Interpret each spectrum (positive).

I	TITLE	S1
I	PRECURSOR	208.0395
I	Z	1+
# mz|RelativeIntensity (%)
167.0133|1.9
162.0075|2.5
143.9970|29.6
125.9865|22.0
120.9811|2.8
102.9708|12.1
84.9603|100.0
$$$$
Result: Likely calcium adduct ion: CaC7H10N3O2+. Retention time: 554 s.

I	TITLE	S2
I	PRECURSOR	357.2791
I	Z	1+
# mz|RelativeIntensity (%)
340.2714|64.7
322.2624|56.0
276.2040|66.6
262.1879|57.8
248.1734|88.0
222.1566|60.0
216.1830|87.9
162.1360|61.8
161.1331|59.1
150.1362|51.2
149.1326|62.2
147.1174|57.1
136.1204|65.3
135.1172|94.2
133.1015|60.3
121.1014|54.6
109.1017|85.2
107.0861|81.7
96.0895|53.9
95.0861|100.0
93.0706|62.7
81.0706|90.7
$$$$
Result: Ion formula C24H37O2+; adduct and structure open. Retention time: 545 s.

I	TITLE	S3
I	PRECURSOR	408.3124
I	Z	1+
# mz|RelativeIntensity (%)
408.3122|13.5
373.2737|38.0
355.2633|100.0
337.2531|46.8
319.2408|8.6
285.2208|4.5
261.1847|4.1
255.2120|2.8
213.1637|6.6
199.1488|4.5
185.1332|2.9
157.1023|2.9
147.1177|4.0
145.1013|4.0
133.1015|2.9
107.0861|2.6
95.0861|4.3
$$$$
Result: [M+NH4]+ of C24H38O4; probably 7alpha-hydroxy-3-oxo-5beta-cholan-24-oate, CC(CCC(=O)O)C1CCC2C3C(O)CC4CC(=O)CCC4(C)C3CCC12C or a near isomer. Likely class: Steroids and steroid derivatives. Retention time: 547 s.
Fragment ions: m/z 95.0861 C7H11+ | m/z 145.1013 C11H13+ | m/z 199.1488 C15H19+ | m/z 213.1637 C16H21+ loss of C8H21NO4 | m/z 261.1847 C17H25O2+ loss of C7H17NO2 | m/z 337.2531 C24H33O+ loss of H9NO3 | m/z 355.2633 C24H35O2+ loss of 2 H2O + NH3 | m/z 373.2737 C24H37O3+ loss of H2O + NH3 | m/z 408.3122 C24H42NO4+ precursor
Possible structures for C24H38O4 [M+NH4]+ (probability): 12alpha-hydroxy-3-oxo-5beta-cholan-24-oate, CC(CCC(=O)O)C1CCC2C3CCC4CC(=O)CCC4(C)C3CC(O)C12C 0.28 | 7alpha-hydroxy-3-oxo-5beta-cholan-24-oate, CC(CCC(=O)O)C1CCC2C3C(O)CC4CC(=O)CCC4(C)C3CCC12C 0.21 | CC(CCC(=O)O)C1CCC2C3CC(=O)C4CC(O)CCC4(C)C3CCC12C 0.03 | not listed 0.48

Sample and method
Species: Mus musculus
Mass spectrometer: Q Exactive
Time: day 96
Extract: methanol-water (4:1)
Health: healthy
Treatment: iron-enriched diet (0.6% Fe)
Material: feces
Method: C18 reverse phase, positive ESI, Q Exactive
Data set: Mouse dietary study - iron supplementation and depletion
